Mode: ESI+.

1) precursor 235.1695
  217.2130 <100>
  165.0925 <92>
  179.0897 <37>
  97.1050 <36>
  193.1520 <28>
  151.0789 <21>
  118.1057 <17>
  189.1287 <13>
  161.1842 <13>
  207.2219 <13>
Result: Ion formula probably C15H23O2+. Some main peaks are unassigned, so the spectrum may be mixed. tR 705 s.

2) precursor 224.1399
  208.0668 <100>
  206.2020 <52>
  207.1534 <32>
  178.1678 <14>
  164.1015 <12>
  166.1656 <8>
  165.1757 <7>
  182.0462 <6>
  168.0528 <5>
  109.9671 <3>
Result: Ion formula probably C11H18N3O2+. This scan alone may not settle the call. Some main peaks are unassigned, so the spectrum may be mixed. tR 640 s.

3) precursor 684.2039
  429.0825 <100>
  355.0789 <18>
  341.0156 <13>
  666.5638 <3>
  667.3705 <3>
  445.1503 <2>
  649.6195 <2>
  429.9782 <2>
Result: Likely siloxane background ion. This scan alone may not settle the call. Estimated probability 0.93. tR 647 s.

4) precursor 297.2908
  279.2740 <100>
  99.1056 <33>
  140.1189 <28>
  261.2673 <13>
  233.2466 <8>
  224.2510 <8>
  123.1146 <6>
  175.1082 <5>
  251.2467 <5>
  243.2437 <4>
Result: Ion formula C18H37N2O+; adduct and structure open. This scan alone may not settle the call. Some main peaks are unassigned, so the spectrum may be mixed. tR 620 s.

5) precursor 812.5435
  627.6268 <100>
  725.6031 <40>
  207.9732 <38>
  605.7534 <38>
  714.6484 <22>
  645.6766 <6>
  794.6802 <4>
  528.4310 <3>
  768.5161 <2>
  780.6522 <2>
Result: Ion formula probably C44H79NO10P+. Some main peaks are unassigned, so the spectrum may be mixed. tR 725 s.

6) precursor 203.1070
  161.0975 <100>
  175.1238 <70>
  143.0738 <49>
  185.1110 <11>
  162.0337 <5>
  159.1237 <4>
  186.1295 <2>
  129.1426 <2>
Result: Ion formula C13H15O2+; adduct and structure open. This scan alone may not settle the call. Some main peaks are unassigned, so the spectrum may be mixed. tR 698 s.

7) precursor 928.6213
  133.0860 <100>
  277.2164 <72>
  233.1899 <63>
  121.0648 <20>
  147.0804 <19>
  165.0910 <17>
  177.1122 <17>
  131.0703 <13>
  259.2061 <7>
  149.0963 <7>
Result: [M+NH4]+ of C46H86O17; a weak lead is CCCCCCCCc1ccc(OCCOCCOCCOCCOCCOCCOCCOCCOCCOCCOCCOCCOCCOCCOCCOCCO)cc1 or something close to it. Estimated probability 0.50. tR 730 s.
Annotated peaks: 277.2164 = C18H29O2+; 259.2061 = C18H27O+; 233.1899 = C16H25O+; 177.1122 = C8H17O4+; 165.0910 = C10H13O2+; 149.0963 = C10H13O+; 147.0804 = C10H11O+; 133.0860 = C6H13O3+; 131.0703 = C6H11O3+; 121.0648 = C8H9O+
Candidates for C46H86O17 [M+NH4]+, with the chance of each: CC(C)(C)CC(C)(C)c1ccc(OCCOCCOCCOCCOCCOCCOCCOCCOCCOCCOCCOCCOCCOCCOCCOCCO)cc1 (27%); CCCCCCCCc1ccc(OCCOCCOCCOCCOCCOCCOCCOCCOCCOCCOCCOCCOCCOCCOCCOCCO)cc1 (13%); not listed (60%)

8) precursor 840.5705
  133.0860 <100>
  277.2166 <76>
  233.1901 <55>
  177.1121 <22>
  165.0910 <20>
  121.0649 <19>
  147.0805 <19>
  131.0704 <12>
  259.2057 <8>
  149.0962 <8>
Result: [M+NH4]+ of C42H78O15; a weak lead is Triton X-100.14, CC(C)(C)CC(C)(C)c1ccc(OCCOCCOCCOCCOCCOCCOCCOCCOCCOCCOCCOCCOCCOCCO)cc1 or something close to it. Estimated probability 0.51. tR 745 s.
Annotated peaks: 277.2166 = C18H29O2+; 259.2057 = C18H27O+; 233.1901 = C16H25O+; 177.1121 = C8H17O4+; 165.0910 = C10H13O2+; 149.0962 = C10H13O+; 147.0805 = C10H11O+; 133.0860 = C6H13O3+; 131.0704 = C6H11O3+; 121.0649 = C8H9O+
Candidates for C42H78O15 [M+NH4]+, with the chance of each: Triton X-100.14, CC(C)(C)CC(C)(C)c1ccc(OCCOCCOCCOCCOCCOCCOCCOCCOCCOCCOCCOCCOCCOCCO)cc1 (35%); CCCCCCCCc1ccc(OCCOCCOCCOCCOCCOCCOCCOCCOCCOCCOCCOCCOCCOCCO)cc1 (15%); not listed (50%)

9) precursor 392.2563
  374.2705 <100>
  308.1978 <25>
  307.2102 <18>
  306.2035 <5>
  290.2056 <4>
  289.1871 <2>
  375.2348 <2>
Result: Ion formula probably C21H34N3O4+. This scan alone may not settle the call. Some main peaks are unassigned, so the spectrum may be mixed. tR 713 s.

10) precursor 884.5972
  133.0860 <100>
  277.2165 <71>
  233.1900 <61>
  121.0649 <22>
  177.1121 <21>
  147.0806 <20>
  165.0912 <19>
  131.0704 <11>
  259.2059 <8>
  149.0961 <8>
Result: C44H86NO16+; most likely C44H82O16 as [M+NH4]+. No structure assigned. Estimated probability 0.72. tR 739 s.
Annotated peaks: 277.2165 = C18H29O2+; 259.2059 = C18H27O+; 233.1900 = C16H25O+; 177.1121 = C8H17O4+; 165.0912 = C10H13O2+; 149.0961 = C10H13O+; 147.0806 = C10H11O+; 133.0860 = C6H13O3+; 131.0704 = C6H11O3+; 121.0649 = C8H9O+
Candidates for C44H82O16 [M+NH4]+, with the chance of each: CC(C)(C)CC(C)(C)c1ccc(OCCOCCOCCOCCOCCOCCOCCOCCOCCOCCOCCOCCOCCOCCOCCO)cc1 (31%); CCCCCCCCc1ccc(OCCOCCOCCOCCOCCOCCOCCOCCOCCOCCOCCOCCOCCOCCOCCO)cc1 (12%); not listed (57%)

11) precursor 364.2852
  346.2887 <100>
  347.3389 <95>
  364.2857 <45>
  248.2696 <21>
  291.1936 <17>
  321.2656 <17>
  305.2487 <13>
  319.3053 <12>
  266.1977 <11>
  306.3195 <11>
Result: Ion formula probably C22H38NO3+. Some main peaks are unassigned, so the spectrum may be mixed. tR 699 s.

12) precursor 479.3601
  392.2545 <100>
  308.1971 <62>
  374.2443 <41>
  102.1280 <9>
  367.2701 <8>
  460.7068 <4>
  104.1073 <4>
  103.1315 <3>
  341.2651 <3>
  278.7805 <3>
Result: By mass alone: 102.1280 C6H16N+. Candidate ion formulas, none certain: C26H47N4O4+, score 0.09. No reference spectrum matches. tR 649 s.

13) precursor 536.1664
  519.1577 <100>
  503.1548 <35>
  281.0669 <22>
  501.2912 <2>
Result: Likely siloxane background ion. This scan alone may not settle the call. Estimated probability 0.93. tR 677 s.

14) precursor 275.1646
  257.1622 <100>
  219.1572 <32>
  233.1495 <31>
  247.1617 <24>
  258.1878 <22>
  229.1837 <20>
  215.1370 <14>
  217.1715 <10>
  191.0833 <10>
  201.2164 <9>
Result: Ion formula probably C17H23O3+. This scan alone may not settle the call. Some main peaks are unassigned, so the spectrum may be mixed. tR 703 s.

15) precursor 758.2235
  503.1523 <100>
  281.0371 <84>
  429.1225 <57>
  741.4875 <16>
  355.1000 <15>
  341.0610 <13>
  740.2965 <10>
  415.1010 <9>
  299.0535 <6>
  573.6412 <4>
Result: Likely siloxane background ion. This scan alone may not settle the call. Estimated probability 0.93. tR 672 s.

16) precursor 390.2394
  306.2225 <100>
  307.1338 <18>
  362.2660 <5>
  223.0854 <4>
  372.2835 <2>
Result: Ion formula probably C21H32N3O4+. This scan alone may not settle the call. Some main peaks are unassigned, so the spectrum may be mixed. tR 728 s.

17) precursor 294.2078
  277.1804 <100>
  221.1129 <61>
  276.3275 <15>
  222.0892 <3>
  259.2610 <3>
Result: Ion formula probably C17H28NO3+. Estimated probability 0.88. tR 685 s.
Annotated peaks: 277.1804 = C17H25O3+ loss of NH3

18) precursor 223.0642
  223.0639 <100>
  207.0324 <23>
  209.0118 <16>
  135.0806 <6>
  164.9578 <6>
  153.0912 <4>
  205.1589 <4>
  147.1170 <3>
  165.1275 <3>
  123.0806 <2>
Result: No formula scored well. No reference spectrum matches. tR 667 s.

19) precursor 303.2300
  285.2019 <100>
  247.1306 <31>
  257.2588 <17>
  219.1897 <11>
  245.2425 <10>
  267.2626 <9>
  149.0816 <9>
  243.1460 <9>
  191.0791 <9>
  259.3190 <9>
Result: Ion formula C18H32NaO2+; adduct and structure open. Another ion of the same compound would help confirm this. Some main peaks are unassigned, so the spectrum may be mixed. tR 708 s.

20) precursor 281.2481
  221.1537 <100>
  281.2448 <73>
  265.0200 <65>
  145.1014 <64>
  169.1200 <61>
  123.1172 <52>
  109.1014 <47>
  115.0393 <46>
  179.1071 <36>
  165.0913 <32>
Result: Ion formula probably C18H33O2+. tR 726 s.

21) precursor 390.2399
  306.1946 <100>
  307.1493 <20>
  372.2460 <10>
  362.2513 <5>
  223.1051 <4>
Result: Ion formula probably C21H32N3O4+. This scan alone may not settle the call. Estimated probability 0.77. tR 667 s.

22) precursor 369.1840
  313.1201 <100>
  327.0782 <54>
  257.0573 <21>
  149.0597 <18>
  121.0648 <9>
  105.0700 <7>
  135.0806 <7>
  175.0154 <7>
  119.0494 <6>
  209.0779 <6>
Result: Ion formula probably C21H25N2O4+. This scan alone may not settle the call. Estimated probability 0.56. tR 664 s.
Annotated peaks: 313.1201 = C17H17N2O4+ loss of C4H8; 257.0573 = C13H9N2O4+ loss of C8H16; 149.0597 = C9H9O2+; 135.0806 = C9H11O+; 121.0648 = C8H9O+; 119.0494 = C8H7O+; 105.0700 = C8H9+

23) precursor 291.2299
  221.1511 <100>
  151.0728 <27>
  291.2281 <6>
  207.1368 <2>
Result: No formula scored well. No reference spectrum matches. tR 615 s.

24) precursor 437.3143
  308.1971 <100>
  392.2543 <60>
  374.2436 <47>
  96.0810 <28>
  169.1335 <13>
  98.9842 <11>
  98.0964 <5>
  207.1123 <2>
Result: Ion formula probably C23H41N4O4+. Estimated probability 0.54. tR 663 s.
Annotated peaks: 392.2543 = C21H34N3O4+ loss of C2H7N; 374.2436 = C21H32N3O3+ loss of C2H9NO; 308.1971 = C16H26N3O3+ loss of C7H15NO; 169.1335 = C9H17N2O+; 98.0964 = C6H12N+; 96.0810 = C6H10N+

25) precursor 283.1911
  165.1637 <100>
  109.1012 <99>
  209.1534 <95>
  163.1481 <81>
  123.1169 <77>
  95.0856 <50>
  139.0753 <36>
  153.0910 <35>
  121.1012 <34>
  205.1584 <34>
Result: C16H27O4+; most likely C16H26O4 as [M+H]+. No structure assigned. Estimated probability 0.85. tR 624 s.
Annotated peaks: 209.1534 = C13H21O2+ loss of C3H6O2; 205.1584 = C14H21O+ loss of C2H6O3; 165.1637 = C12H21+ loss of C4H6O4; 163.1481 = C12H19+ loss of C4H8O4; 153.0910 = C9H13O2+ loss of C7H14O2; 139.0753 = C8H11O2+ loss of C8H16O2; 123.1169 = C9H15+ loss of C7H12O4; 121.1012 = C9H13+ loss of C7H14O4; 109.1012 = C8H13+ loss of C8H14O4; 95.0856 = C7H11+ loss of C9H16O4

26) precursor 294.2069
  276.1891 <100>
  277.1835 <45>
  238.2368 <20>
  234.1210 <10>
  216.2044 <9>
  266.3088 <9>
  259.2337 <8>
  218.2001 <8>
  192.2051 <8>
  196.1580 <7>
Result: Ion formula probably C17H28NO3+. Some main peaks are unassigned, so the spectrum may be mixed. tR 624 s.

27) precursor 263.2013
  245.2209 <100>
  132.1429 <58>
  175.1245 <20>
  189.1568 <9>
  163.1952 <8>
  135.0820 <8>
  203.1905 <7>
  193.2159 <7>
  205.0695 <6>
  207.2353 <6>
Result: Ion formula C17H27O2+; adduct and structure open. This scan alone may not settle the call. Some main peaks are unassigned, so the spectrum may be mixed. tR 670 s.

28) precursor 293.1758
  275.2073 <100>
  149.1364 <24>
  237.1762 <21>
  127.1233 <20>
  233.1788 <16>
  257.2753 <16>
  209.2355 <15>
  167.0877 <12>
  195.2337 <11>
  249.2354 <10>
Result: Ion formula C17H25O4+; adduct and structure open. This scan alone may not settle the call. Some main peaks are unassigned, so the spectrum may be mixed. tR 744 s.

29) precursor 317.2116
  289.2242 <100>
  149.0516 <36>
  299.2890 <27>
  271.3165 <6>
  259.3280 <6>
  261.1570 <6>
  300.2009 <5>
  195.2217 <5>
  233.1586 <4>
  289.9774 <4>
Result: Ion formula C20H29O3+; adduct and structure open. This scan alone may not settle the call. Some main peaks are unassigned, so the spectrum may be mixed. tR 681 s.

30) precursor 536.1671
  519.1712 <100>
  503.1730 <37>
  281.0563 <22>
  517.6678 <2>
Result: Likely siloxane background ion. This scan alone may not settle the call. Estimated probability 0.93. tR 738 s.

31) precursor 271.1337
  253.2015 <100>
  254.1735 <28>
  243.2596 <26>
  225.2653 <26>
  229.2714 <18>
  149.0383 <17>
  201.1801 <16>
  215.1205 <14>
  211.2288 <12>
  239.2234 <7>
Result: Ion formula probably C17H19O3+. This scan alone may not settle the call. Some main peaks are unassigned, so the spectrum may be mixed. tR 653 s.

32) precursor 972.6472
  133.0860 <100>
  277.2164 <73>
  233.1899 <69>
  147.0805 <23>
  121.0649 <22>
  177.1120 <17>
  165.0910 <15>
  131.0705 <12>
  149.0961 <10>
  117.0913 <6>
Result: C48H94NO18+; most likely C48H90O18 as [M+NH4]+. No structure assigned. Estimated probability 0.71. tR 728 s.
Annotated peaks: 277.2164 = C18H29O2+; 233.1899 = C16H25O+; 177.1120 = C8H17O4+; 165.0910 = C10H13O2+; 149.0961 = C10H13O+; 147.0805 = C10H11O+; 133.0860 = C6H13O3+; 131.0705 = C6H11O3+; 121.0649 = C8H9O+; 117.0913 = C6H13O2+
Candidates for C48H90O18 [M+NH4]+, with the chance of each: CC(C)(C)CC(C)(C)c1ccc(OCCOCCOCCOCCOCCOCCOCCOCCOCCOCCOCCOCCOCCOCCOCCOCCOCCO)cc1 (20%); CCCCCCCCc1ccc(OCCOCCOCCOCCOCCOCCOCCOCCOCCOCCOCCOCCOCCOCCOCCOCCOCCO)cc1 (18%); not listed (62%)

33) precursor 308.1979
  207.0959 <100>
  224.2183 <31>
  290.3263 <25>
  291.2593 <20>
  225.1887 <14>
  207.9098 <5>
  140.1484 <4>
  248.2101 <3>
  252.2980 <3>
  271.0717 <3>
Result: Ion formula C16H26N3O3+; adduct and structure open. This scan alone may not settle the call. Some main peaks are unassigned, so the spectrum may be mixed. tR 663 s.

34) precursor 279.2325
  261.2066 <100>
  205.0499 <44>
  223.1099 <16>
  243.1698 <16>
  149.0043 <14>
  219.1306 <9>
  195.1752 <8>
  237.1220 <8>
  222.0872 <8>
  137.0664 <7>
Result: Ion formula C18H31O2+; adduct and structure open. This scan alone may not settle the call. Some main peaks are unassigned, so the spectrum may be mixed. tR 646 s.

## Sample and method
Source: Homo sapiens
MS platform: LTQ Orbitrap Velos
Preparation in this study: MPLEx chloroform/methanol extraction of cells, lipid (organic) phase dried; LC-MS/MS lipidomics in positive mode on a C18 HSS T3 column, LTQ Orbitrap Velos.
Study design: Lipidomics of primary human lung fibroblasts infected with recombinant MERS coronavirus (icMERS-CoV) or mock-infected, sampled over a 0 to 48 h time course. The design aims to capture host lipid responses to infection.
Sample metadata: treatment: mock infection (control); method: lipidomics LC-MS/MS, HSST3 column, positive mode; time: 12 h; material: primary lung fibroblasts
Data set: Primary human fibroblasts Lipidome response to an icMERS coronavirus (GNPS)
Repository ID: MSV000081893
